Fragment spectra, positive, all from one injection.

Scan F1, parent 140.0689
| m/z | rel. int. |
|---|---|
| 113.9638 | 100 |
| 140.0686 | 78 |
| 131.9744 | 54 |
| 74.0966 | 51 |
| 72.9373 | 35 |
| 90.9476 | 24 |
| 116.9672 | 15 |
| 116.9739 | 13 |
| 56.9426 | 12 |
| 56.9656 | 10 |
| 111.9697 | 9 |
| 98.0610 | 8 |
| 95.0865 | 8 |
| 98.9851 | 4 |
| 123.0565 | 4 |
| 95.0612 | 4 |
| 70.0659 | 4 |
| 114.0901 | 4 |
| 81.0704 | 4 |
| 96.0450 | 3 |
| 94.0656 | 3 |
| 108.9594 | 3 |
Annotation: Ion formula probably C5H11NNaO2+. The call may need more than this one scan. Some main peaks are unassigned, so the spectrum may be mixed. It comes off at 217 s.

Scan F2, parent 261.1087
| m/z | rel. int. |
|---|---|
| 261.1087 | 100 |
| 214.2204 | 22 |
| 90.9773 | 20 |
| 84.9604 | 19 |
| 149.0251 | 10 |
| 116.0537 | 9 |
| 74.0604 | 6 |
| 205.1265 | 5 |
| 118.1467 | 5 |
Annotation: Ion formula probably C13H18NaO4+. This scan alone may not settle the call. It comes off at 228 s.

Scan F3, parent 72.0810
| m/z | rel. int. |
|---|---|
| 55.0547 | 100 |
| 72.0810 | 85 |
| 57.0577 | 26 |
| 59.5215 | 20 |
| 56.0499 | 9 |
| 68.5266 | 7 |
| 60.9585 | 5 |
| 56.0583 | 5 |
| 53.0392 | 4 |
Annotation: Composition C4H10N+; not identified further. It comes off at 231 s.
Fragment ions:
  55.0547 C4H7+
  56.0499 C3H6N+
  72.0810 C4H10N+ (precursor)

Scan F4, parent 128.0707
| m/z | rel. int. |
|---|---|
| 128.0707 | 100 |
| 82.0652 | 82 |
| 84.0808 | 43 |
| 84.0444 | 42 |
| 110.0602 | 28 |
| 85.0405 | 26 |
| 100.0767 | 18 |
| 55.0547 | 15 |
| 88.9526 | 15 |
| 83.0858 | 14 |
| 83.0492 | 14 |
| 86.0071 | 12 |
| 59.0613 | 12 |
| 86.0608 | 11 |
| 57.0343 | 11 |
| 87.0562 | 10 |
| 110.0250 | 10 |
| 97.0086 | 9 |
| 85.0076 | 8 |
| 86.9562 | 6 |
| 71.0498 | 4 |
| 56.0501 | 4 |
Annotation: Likely formula C6H9NO2 ([M+H]+, ion C6H10NO2+). It comes off at 239 s.
Fragment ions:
  55.0547 C4H7+
  56.0501 C3H6N+
  57.0343 C3H5O+
  71.0498 C4H7O+
  82.0652 C5H8N+
  83.0492 C5H7O+
  84.0444 C4H6NO+
  84.0808 C5H10N+
  86.0608 C4H8NO+
  100.0767 C5H10NO+
  110.0602 C6H8NO+
  128.0707 C6H10NO2+ (precursor)
Possible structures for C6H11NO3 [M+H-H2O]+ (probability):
  10% Allysine, NC(CCCC=O)C(=O)O
  5% 5-oxo-norleucine, CC(=O)CCC(N)C(=O)O
  85% not listed

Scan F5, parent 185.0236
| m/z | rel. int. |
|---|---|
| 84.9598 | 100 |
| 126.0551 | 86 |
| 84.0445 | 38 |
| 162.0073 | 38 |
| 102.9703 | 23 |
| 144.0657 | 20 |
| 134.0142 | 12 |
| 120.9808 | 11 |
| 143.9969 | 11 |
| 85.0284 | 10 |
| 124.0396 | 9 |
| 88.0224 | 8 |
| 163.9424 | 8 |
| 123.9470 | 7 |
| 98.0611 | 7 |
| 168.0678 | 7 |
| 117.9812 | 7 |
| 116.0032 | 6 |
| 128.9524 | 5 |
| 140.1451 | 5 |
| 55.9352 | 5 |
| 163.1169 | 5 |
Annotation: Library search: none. Formula: undetermined. It comes off at 239 s.

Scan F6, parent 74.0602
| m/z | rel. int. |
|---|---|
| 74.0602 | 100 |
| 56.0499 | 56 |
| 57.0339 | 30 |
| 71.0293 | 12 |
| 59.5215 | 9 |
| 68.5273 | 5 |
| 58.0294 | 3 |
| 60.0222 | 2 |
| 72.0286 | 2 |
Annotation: Likely formula C3H7NO ([M+H]+, ion C3H8NO+). It comes off at 241 s.
Fragment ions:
  56.0499 C3H6N+
  57.0339 C3H5O+
  58.0294 C2H4NO+
  74.0602 C3H8NO+ (precursor)
Possible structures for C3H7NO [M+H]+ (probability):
  27% Aminoacetone, CC(=O)CN
  4% Propanamide, CCC(N)=O
  3% 3-Aminopropanal, NCCC=O
  66% not listed

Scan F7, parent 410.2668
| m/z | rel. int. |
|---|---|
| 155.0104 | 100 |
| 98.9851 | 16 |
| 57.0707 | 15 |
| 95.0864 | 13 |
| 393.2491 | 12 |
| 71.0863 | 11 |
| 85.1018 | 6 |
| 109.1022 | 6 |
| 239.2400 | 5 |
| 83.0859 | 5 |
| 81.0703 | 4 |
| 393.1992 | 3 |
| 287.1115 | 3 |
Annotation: [M+NH4]+ of C19H37O6P; a weak lead is CPA(16:0/0:0), CCCCCCCCCCCCCCCC(=O)OCC1COP(=O)(O)O1 or something close to it. It comes off at 241 s.
Fragment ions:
  57.0707 C4H9+
  71.0863 C5H11+
  81.0703 C6H9+
  83.0859 C6H11+
  85.1018 C6H13+
  95.0864 C7H11+
  98.9851 H4O4P+
  109.1022 C8H13+
  155.0104 C3H8O5P+
Possible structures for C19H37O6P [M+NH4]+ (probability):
  69% CPA(16:0/0:0), CCCCCCCCCCCCCCCC(=O)OCC1COP(=O)(O)O1
  31% not listed

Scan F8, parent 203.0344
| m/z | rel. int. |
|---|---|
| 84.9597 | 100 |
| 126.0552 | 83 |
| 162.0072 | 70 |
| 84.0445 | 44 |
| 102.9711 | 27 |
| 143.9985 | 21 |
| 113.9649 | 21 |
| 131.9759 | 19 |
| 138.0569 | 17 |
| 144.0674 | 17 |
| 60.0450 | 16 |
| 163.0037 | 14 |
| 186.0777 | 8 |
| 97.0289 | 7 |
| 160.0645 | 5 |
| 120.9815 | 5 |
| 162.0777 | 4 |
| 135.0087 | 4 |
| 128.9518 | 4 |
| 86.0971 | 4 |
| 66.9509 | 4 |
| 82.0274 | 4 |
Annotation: Reads as calcium adduct ion (CaC6H10N3ONa+). It comes off at 246 s.

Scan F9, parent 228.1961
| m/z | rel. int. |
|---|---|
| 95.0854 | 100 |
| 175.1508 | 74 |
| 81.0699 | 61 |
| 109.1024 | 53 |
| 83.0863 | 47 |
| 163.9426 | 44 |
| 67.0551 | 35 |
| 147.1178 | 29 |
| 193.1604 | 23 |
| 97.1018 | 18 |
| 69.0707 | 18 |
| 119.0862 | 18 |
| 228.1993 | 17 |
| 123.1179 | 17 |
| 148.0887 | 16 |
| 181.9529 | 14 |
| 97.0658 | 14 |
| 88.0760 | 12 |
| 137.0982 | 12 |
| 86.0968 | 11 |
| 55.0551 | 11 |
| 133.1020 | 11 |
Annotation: Likely formula C13H25NO2 ([M+H]+, ion C13H26NO2+). It comes off at 249 s.
Fragment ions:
  55.0551 C4H7+
  67.0551 C5H7+
  69.0707 C5H9+
  81.0699 C6H9+
  83.0863 C6H11+
  86.0968 C5H12N+
  88.0760 C4H10NO+
  95.0854 C7H11+
  97.0658 C6H9O+
  97.1018 C7H13+
  119.0862 C9H11+
  123.1179 C9H15+
  133.1020 C10H13+
  147.1178 C11H15+

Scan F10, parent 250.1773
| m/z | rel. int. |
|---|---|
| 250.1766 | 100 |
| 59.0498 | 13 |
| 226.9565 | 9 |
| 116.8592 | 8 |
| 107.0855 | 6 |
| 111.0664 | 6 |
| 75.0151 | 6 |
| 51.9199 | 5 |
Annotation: Composition C13H25NNaO2+; not identified further. Another ion of the same compound would help confirm this. It comes off at 251 s.

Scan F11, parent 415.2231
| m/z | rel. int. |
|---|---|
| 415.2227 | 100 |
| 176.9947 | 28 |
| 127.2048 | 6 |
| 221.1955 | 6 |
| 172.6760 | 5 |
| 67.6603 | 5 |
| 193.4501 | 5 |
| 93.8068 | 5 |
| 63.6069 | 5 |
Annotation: Ion formula probably C19H37NaO6P+. This scan alone may not settle the call. It comes off at 264 s.

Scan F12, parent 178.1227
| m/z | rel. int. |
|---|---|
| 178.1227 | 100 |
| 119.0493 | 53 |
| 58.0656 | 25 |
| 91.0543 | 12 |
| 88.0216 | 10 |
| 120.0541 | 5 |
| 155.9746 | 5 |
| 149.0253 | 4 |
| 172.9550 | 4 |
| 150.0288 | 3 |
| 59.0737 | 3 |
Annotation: Likely formula C11H16NO ([M]+, ion C11H16NO+). This scan alone may not settle the call. It comes off at 268 s.
Fragment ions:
  58.0656 C3H8N+
  91.0543 C7H7+
  119.0493 C8H7O+
  178.1227 C11H16NO+ (precursor)
Possible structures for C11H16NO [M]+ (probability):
  29% (2-formylphenyl)methyl-trimethylazanium, C[N+](C)(C)Cc1ccccc1C=O
  23% (3-formylphenyl)methyl-trimethylazanium, C[N+](C)(C)Cc1cccc(C=O)c1
  8% trimethyl(phenacyl)azanium, C[N+](C)(C)CC(=O)c1ccccc1
  40% not listed

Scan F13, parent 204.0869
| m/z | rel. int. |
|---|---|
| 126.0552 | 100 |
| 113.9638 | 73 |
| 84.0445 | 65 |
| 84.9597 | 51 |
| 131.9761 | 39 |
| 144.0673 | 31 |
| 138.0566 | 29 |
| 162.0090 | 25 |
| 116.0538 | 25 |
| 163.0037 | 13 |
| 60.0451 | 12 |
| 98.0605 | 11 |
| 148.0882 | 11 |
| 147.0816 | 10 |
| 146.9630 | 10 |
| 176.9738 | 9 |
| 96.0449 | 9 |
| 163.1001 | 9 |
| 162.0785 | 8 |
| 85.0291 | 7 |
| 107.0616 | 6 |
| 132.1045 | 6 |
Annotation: [M+H-H2O]+ of C8H15NO6; a weak lead is N-acetylglucosamine, CC(=O)NC1C(O)OC(CO)C(O)C1O or something close to it. Some main peaks are unassigned, so the spectrum may be mixed. It comes off at 275 s.

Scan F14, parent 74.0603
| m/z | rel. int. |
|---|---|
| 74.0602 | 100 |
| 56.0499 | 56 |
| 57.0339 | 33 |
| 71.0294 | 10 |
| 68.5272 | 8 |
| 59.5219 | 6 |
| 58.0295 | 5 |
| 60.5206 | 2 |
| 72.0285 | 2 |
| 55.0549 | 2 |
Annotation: Likely formula C3H7NO ([M+H]+, ion C3H8NO+). It comes off at 276 s.
Fragment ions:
  56.0499 C3H6N+
  57.0339 C3H5O+
  58.0295 C2H4NO+
  74.0602 C3H8NO+ (precursor)
Possible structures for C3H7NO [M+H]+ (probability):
  26% Aminoacetone, CC(=O)CN
  4% Propanamide, CCC(N)=O
  3% 3-Aminopropanal, NCCC=O
  67% not listed

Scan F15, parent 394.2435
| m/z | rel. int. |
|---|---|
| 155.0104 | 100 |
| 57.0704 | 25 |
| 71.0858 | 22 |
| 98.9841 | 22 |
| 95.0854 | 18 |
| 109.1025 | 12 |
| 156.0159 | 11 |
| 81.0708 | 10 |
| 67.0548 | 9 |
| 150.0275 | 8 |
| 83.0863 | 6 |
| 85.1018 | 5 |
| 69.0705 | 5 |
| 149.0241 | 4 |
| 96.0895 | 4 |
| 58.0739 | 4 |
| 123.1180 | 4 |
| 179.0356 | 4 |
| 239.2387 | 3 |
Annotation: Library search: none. Formula: undetermined. Fragments with one fitting formula: 95.0854 C7H11+, 85.1018 C6H13+, 83.0863 C6H11+, 81.0708 C6H9+, 71.0858 C5H11+, 67.0548 C5H7+, 57.0704 C4H9+. It comes off at 277 s.

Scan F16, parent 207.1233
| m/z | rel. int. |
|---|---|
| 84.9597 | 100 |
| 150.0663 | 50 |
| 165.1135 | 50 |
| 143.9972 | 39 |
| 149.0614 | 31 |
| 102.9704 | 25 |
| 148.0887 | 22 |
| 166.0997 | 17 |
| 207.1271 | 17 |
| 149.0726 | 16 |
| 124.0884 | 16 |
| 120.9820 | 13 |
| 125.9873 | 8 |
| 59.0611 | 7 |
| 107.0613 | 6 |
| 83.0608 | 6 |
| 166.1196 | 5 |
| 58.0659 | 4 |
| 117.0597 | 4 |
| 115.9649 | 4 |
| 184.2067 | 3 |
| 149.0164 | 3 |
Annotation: Ion formula probably C10H15N4O+. The call may need more than this one scan. Some main peaks are unassigned, so the spectrum may be mixed. It comes off at 279 s.

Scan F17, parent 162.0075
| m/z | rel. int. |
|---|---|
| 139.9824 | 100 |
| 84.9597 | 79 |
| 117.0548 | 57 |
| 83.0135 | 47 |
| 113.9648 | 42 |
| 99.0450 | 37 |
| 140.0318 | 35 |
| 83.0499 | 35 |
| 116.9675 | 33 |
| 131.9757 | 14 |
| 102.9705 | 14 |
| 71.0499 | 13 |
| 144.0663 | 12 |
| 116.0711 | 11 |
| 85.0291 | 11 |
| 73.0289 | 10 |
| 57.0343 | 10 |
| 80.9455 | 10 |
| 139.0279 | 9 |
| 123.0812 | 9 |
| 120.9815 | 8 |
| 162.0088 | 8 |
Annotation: Reads as inorganic or metal-containing ion. This scan alone may not settle the call. It comes off at 281 s.

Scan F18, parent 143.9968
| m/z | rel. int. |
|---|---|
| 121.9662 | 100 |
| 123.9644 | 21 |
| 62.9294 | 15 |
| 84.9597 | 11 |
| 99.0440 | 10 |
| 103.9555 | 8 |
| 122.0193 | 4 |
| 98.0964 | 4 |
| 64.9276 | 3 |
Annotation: Reads as inorganic or metal-containing ion. It comes off at 282 s.

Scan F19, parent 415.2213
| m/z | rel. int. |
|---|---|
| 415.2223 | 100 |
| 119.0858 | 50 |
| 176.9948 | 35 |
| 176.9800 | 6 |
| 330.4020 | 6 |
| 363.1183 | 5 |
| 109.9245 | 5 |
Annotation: [M+Na]+ of C19H37O6P; probably CPA(16:0/0:0), CCCCCCCCCCCCCCCC(=O)OCC1COP(=O)(O)O1 or a near isomer. This scan alone may not settle the call. It comes off at 286 s.
Fragment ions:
  119.0858 C9H11+
  415.2223 C19H37NaO6P+ (precursor)
Possible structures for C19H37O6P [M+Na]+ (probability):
  70% CPA(16:0/0:0), CCCCCCCCCCCCCCCC(=O)OCC1COP(=O)(O)O1
  30% not listed

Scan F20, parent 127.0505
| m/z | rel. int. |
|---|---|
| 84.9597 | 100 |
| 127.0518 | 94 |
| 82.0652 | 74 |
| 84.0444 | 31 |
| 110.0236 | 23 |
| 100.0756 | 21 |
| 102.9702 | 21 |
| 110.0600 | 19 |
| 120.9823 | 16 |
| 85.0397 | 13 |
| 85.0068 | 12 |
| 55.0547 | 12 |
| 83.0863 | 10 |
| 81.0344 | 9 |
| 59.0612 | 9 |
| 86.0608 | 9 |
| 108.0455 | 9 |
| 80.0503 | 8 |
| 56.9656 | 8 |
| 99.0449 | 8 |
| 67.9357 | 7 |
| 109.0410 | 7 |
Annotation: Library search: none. Formula: undetermined. Losses from the precursor: NH3 to 110.0236, C2H2O to 85.0397, HNCO to 84.0444. Fragments with one fitting formula: 110.0236 C5H4NO2+, 99.0449 C5H7O2+, 85.0397 C3H5N2O+, 84.0444 C4H6NO+, 81.0344 C5H5O+, 80.0503 C5H6N+, 59.0612 C2H7N2+, 55.0547 C4H7+. It comes off at 288 s.

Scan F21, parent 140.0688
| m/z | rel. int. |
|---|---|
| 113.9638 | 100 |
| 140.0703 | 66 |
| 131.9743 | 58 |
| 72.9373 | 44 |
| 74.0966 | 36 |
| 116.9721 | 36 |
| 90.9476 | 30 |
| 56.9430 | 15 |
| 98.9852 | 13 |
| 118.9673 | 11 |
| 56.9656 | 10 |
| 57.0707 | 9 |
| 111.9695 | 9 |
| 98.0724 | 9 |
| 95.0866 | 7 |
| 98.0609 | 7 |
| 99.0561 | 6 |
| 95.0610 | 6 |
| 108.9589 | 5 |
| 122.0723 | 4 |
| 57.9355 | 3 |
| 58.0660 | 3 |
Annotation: Reads as inorganic or metal-containing ion. This scan alone may not settle the call. It comes off at 291 s.

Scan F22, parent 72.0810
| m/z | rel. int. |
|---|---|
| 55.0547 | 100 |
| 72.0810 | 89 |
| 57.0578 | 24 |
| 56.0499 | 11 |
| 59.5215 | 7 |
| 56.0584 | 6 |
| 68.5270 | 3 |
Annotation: Likely formula C4H9N ([M+H]+, ion C4H10N+). It comes off at 294 s.
Fragment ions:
  55.0547 C4H7+
  56.0499 C3H6N+
  72.0810 C4H10N+ (precursor)

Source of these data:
Instrument: Q-Exactive
Run type: blank
Study: Mouse Fecal Metabolites
